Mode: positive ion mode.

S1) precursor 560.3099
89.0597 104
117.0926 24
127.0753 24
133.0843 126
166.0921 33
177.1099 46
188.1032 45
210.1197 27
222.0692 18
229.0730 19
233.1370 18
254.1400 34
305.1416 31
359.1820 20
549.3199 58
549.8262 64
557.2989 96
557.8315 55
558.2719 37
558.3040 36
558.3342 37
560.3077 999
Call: Small ions: 127.0753 C7H11O2+, 89.0597 C4H9O2+. RT = 201 s

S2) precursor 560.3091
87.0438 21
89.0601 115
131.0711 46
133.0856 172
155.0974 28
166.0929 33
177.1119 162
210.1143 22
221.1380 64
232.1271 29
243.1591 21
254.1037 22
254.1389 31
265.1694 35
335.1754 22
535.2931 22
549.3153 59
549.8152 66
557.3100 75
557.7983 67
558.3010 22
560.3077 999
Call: Small ions: 89.0601 C4H9O2+, 87.0438 C4H7O2+. RT = 202 s

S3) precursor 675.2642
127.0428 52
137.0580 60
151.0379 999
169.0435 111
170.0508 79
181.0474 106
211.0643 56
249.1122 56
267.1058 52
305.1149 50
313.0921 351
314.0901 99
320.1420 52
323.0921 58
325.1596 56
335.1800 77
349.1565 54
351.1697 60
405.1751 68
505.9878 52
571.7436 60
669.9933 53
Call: The ion is C34H43O14+. This scan alone may not settle the call. RT = 202 s

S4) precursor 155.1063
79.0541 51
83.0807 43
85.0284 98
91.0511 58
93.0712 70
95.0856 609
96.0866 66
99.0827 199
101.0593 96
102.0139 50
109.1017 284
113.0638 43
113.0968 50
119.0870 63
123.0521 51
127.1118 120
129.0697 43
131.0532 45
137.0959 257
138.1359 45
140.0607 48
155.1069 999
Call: Likely formula C9H14O2 ([M+H]+, ion C9H15O2+). RT = 203 s.
Peak assignments: m/z 79.0541 C6H7+ (loss of C3H8O2); m/z 85.0284 C4H5O2+ (loss of C5H10); m/z 95.0856 C7H11+ (loss of C2H4O2); m/z 101.0593 C5H9O2+ (loss of C4H6); m/z 109.1017 C8H13+ (loss of CH2O2); m/z 113.0968 C7H13O+ (loss of C2H2O); m/z 127.1118 C8H15O+ (loss of CO); m/z 137.0959 C9H13O+ (loss of H2O); m/z 155.1069 C9H15O2+ precursor
Possible structures for C9H14O2 [M+H]+ (probability): 5-pent-1-enyloxolan-2-one, CCCC=CC1CCC(=O)O1, p=0.13; 5-(3-methylbut-1-enyl)oxolan-2-one, CC(C)C=CC1CCC(=O)O1, p=0.04; none of these, p=0.83

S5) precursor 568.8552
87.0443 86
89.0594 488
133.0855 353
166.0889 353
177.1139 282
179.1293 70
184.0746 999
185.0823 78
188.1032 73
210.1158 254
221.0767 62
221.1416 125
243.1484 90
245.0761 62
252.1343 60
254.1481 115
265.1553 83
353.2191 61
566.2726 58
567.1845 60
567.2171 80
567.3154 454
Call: Small ions: 89.0594 C4H9O2+, 87.0443 C4H7O2+. RT = 203 s

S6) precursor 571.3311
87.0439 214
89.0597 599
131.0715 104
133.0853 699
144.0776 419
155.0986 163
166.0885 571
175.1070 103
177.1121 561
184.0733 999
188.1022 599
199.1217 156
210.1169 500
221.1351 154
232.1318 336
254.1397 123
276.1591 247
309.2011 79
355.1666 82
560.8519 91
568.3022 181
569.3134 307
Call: Small ions: 89.0597 C4H9O2+, 87.0439 C4H7O2+. RT = 204 s

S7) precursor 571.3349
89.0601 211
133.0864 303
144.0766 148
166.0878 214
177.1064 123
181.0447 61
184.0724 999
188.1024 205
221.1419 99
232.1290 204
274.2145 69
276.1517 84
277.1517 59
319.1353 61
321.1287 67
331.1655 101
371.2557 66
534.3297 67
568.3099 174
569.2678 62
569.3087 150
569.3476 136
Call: Small ions: 144.0766 C5H10N3O2+, 133.0864 C6H13O3+, 89.0601 C4H9O2+. RT = 205 s

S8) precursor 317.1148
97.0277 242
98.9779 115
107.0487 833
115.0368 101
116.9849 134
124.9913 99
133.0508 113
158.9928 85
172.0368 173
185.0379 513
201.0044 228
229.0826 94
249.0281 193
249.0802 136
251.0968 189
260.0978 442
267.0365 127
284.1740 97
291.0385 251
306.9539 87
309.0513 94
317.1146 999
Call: The ion is C19H18NaO3+. Another ion of the same compound would help confirm this. RT = 206 s

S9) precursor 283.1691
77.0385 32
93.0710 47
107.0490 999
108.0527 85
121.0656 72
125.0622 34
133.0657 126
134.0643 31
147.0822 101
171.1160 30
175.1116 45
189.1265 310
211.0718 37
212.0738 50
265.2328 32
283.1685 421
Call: Best ion formula, uncertain: C19H23O2+. This scan alone may not settle the call. RT = 207 s.
Peak assignments: m/z 107.0490 C7H7O+; m/z 121.0656 C8H9O+; m/z 175.1116 C12H15O+; m/z 189.1265 C13H17O+ (loss of C6H6O); m/z 283.1685 C19H23O2+ precursor
Possible structures (probability): 4-[1-(4-hydroxyphenyl)-3-methylcyclohexyl]phenol, CC1CCCC(c2ccc(O)cc2)(c2ccc(O)cc2)C1 as [M+H]+, p=0.04; Centrolobol, Oc1ccc(CCCCC(O)CCc2ccc(O)cc2)cc1 as [M+H-H2O]+, p=0.03; 4-[1-(4-hydroxyphenyl)-4-methylcyclohexyl]phenol, CC1CCC(c2ccc(O)cc2)(c2ccc(O)cc2)CC1 as [M+H]+, p=0.03; none of these, p=0.90

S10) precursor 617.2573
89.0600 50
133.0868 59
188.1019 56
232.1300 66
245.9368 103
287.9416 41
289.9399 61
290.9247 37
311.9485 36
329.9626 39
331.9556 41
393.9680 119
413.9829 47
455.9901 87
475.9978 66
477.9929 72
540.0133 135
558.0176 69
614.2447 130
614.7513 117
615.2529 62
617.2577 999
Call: Best ion formula, uncertain: C30H42NaO12+. This scan alone may not settle the call. RT = 207 s

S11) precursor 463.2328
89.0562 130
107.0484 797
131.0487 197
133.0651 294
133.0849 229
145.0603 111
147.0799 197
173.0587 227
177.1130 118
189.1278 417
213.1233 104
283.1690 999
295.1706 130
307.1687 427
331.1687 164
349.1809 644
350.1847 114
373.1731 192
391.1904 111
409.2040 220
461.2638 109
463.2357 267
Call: Likely OCC1OC(OC(CCCCc2ccc(O)cc2)CCc2ccc(O)cc2)C(O)C(O)C1O or a close isomer (C25H34O8, [M+H]+). RT = 207 s.
Peak assignments: m/z 107.0484 C7H7O+; m/z 131.0487 C9H7O+; m/z 133.0651 C9H9O+; m/z 133.0849 C6H13O3+; m/z 147.0799 C10H11O+; m/z 173.0587 C11H9O2+; m/z 177.1130 C8H17O4+; m/z 189.1278 C13H17O+; m/z 283.1690 C19H23O2+; m/z 331.1687 C23H23O2+; m/z 349.1809 C23H25O3+; m/z 391.1904 C25H27O4+ (loss of H8O4); m/z 463.2357 C25H35O8+ precursor
Possible structures for C25H34O8 [M+H]+ (probability): OCC1OC(OC(CCCCc2ccc(O)cc2)CCc2ccc(O)cc2)C(O)C(O)C1O, p=0.19; none of these, p=0.81

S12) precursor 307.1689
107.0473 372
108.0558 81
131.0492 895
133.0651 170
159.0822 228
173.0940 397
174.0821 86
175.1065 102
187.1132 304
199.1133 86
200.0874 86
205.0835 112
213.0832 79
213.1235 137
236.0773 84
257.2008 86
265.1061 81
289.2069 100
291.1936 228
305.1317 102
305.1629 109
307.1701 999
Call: The ion is C21H23O2+. Possibly formed in the source. RT = 207 s

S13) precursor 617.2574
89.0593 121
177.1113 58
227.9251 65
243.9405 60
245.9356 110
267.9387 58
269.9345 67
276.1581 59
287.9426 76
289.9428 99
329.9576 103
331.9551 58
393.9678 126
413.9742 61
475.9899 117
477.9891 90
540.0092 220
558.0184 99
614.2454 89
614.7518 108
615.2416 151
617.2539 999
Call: Best ion formula, uncertain: C30H42NaO12+. This scan alone may not settle the call. RT = 208 s

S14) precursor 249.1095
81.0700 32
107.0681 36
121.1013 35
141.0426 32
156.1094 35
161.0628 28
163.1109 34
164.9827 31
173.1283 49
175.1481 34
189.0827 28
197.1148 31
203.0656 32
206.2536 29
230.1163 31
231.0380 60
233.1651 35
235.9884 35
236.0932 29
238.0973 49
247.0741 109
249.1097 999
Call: Best ion formula, uncertain: C12H18NaO4+. This scan alone may not settle the call. RT = 209 s

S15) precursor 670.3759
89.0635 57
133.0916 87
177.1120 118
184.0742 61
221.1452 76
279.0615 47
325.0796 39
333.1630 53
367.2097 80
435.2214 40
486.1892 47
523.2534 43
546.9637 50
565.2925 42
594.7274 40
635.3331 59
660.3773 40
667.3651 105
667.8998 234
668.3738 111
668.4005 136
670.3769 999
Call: Best ion formula, uncertain: C32H57NNaO12+. Another ion of the same compound would help confirm this. RT = 212 s
